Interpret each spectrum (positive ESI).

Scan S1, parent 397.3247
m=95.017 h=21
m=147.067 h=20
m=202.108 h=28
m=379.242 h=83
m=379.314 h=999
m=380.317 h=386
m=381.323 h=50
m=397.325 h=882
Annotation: Losses from the precursor: H2O to 379.314. Tentative formulas, best first: C26H41N2O+ (score 0.32, explains 61%). Retention time: 5.0 min.

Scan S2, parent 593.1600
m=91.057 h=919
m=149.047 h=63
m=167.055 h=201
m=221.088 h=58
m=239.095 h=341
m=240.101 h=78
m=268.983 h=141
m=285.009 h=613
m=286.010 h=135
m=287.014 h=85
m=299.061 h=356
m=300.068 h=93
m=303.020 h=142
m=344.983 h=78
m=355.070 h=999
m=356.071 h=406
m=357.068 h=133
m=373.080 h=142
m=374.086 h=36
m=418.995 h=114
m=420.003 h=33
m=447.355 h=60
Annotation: Reads as siloxane background ion. Retention time: 5.1 min.

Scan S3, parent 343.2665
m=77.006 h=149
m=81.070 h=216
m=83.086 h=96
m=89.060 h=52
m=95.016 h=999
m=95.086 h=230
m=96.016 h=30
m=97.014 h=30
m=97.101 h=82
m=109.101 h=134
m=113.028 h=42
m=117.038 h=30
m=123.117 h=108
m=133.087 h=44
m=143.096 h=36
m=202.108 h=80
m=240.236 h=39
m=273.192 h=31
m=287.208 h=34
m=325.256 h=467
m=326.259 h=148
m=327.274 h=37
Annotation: C20H39O2S+; most likely C20H38O2S as [M+H]+. No structure assigned. Retention time: 5.1 min.
Candidates for C20H38O2S [M+H]+, with the chance of each: CCCCCC=CCC=CCCCCCCCCS(=O)CCO (in silico) (18%) | not listed (82%)
Fragment ions: 77.006 = C2H5OS+ | 81.070 = C6H9+ | 83.086 = C6H11+ | 95.016 = C2H7O2S+ | 95.086 = C7H11+ | 97.101 = C7H13+ | 109.101 = C8H13+ | 123.117 = C9H15+ | 325.256 = C20H37OS+ (H2O lost)

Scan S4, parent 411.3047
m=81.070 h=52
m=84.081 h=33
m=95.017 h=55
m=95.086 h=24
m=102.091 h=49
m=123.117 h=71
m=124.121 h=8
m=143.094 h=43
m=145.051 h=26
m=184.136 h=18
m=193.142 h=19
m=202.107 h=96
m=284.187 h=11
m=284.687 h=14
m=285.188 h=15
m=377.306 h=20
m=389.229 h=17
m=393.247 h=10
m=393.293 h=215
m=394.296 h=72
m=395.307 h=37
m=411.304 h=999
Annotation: Losses from the precursor: H2O to 393.293. Small ions: 95.086 C7H11+, 84.081 C5H10N+. Retention time: 5.1 min.

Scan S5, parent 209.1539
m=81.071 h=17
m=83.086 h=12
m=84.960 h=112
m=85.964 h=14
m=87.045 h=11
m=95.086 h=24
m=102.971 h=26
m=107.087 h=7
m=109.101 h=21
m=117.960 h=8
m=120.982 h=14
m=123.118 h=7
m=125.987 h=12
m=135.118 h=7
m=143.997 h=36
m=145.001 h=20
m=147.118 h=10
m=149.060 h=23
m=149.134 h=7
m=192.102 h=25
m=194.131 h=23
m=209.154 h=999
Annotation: Composition C13H21O2+; not identified further. This scan alone may not settle the call. Retention time: 5.1 min.

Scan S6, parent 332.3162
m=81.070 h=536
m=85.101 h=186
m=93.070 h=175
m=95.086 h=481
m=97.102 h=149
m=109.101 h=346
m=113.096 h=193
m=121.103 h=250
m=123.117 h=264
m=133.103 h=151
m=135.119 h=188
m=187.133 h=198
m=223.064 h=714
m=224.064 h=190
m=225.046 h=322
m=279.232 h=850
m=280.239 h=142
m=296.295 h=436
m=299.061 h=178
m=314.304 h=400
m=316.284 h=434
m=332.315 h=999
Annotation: Ion formula probably C19H42NO3+. Possibly formed in the source. Retention time: 5.1 min.
Fragment ions: 81.070 = C6H9+ | 85.101 = C6H13+ | 93.070 = C7H9+ | 95.086 = C7H11+ | 97.102 = C7H13+ | 109.101 = C8H13+ | 113.096 = C7H13O+ | 121.103 = C9H13+ | 123.117 = C9H15+ | 133.103 = C10H13+ | 135.119 = C10H15+ | 296.295 = C19H38NO+ (2 H2O lost) | 314.304 = C19H40NO2+ (H2O lost) | 316.284 = C18H38NO3+ (CH4 lost) | 332.315 = C19H42NO3+ precursor

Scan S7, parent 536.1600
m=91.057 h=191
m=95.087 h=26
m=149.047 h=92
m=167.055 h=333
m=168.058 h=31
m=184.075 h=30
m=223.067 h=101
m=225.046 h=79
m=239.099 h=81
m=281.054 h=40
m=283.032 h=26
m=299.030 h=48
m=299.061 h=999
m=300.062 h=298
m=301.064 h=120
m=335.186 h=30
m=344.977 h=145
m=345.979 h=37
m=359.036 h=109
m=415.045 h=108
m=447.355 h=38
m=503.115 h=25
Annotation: Reads as siloxane background ion. Retention time: 5.0 min.

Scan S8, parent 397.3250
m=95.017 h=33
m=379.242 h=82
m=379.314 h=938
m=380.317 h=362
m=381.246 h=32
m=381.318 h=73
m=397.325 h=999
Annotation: Losses from the precursor: H2O to 379.314. Tentative formulas, best first: C26H41N2O+ (score 0.20, explains 58%). Retention time: 5.1 min.

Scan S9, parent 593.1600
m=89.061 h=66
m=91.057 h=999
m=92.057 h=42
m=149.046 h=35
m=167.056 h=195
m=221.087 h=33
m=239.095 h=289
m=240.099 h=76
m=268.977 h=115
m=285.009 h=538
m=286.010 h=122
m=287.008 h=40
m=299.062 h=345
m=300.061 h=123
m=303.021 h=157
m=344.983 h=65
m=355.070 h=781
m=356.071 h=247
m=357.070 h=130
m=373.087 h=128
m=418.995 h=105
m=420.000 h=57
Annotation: Reads as siloxane background ion. Retention time: 5.0 min.

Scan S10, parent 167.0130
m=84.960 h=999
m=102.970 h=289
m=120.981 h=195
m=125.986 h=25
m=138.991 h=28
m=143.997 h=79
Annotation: Reads as inorganic or metal-containing ion. Retention time: 5.1 min.

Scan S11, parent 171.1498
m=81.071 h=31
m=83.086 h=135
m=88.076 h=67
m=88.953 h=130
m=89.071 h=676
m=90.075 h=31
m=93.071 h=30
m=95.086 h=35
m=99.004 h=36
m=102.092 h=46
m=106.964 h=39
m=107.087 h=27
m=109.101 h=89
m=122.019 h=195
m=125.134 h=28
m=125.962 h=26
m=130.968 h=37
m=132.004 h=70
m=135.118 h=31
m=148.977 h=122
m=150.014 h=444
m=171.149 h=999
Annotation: Ion formula probably C9H19N2O+. The call may need more than this one scan. Retention time: 5.1 min.

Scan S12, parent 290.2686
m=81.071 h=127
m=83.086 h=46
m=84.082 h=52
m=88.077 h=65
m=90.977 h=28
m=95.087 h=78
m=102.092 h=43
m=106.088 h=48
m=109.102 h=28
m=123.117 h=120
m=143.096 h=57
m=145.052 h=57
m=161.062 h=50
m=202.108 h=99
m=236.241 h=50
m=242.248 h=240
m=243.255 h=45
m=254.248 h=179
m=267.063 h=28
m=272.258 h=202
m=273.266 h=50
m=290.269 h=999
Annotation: C16H36NO3+; most likely C16H35NO3 as [M+H]+. No structure assigned. Retention time: 5.1 min.
Fragment ions: 81.071 = C6H9+ | 83.086 = C6H11+ | 84.082 = C5H10N+ | 88.077 = C4H10NO+ | 95.087 = C7H11+ | 102.092 = C5H12NO+ | 106.088 = C4H12NO2+ | 109.102 = C8H13+ | 123.117 = C9H15+ | 242.248 = C15H32NO+ (CH4O2 lost) | 254.248 = C16H32NO+ (2 H2O lost) | 272.258 = C16H34NO2+ (H2O lost) | 290.269 = C16H36NO3+ precursor

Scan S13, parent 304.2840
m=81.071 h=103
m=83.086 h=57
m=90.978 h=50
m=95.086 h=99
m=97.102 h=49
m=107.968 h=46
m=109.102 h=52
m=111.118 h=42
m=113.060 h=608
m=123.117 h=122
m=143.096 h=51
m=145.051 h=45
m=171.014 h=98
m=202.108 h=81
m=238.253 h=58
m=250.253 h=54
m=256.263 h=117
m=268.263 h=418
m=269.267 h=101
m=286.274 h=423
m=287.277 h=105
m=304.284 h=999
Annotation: [M+H]+ of C17H37NO3; a weak lead is N,N-bis(2-hydroxyethyl)tridecan-1-amine oxide, CCCCCCCCCCCCC[N+]([O-])(CCO)CCO or something close to it. Class: Organonitrogen compounds. This scan alone may not settle the call. Retention time: 5.1 min.
Candidates for C17H37NO3 [M+H]+, with the chance of each: N,N-bis(2-hydroxyethyl)tridecan-1-amine oxide, CCCCCCCCCCCCC[N+]([O-])(CCO)CCO (58%) | not listed (42%)
Fragment ions: 81.071 = C6H9+ | 83.086 = C6H11+ | 95.086 = C7H11+ | 97.102 = C7H13+ | 109.102 = C8H13+ | 111.118 = C8H15+ | 113.060 = C6H9O2+ | 123.117 = C9H15+ | 238.253 = C16H32N+ (CH6O3 lost) | 250.253 = C17H32N+ (3 H2O lost) | 256.263 = C16H34NO+ (CH4O2 lost) | 268.263 = C17H34NO+ (2 H2O lost) | 286.274 = C17H36NO2+ (H2O lost) | 304.284 = C17H38NO3+ precursor

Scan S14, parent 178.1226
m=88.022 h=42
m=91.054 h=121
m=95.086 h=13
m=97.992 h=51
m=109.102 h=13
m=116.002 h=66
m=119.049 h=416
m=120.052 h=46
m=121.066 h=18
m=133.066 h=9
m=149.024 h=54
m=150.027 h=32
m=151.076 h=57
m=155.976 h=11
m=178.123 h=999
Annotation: Composition C11H16NO+; not identified further. This scan alone may not settle the call. Retention time: 5.1 min.
Fragment ions: 91.054 = C7H7+ (C4H9NO lost) | 119.049 = C8H7O+ (C3H9N lost) | 121.066 = C8H9O+ (C3H7N lost) | 178.123 = C11H16NO+ precursor

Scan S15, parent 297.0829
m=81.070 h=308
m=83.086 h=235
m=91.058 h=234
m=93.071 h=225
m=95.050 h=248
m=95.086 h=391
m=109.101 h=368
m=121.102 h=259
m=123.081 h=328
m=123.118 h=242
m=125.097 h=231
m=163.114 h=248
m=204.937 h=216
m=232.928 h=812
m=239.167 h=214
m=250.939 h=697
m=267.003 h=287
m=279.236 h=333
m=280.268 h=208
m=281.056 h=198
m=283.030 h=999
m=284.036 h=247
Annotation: Small ions: 125.097 C8H13O+, 123.118 C9H15+, 121.102 C9H13+, 93.071 C7H9+, 83.086 C6H11+. Retention time: 5.1 min.

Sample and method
Mass spectrometer: Q Exactive
Sample: run type: blank
Title: hair follicles propimycin detection
Tags: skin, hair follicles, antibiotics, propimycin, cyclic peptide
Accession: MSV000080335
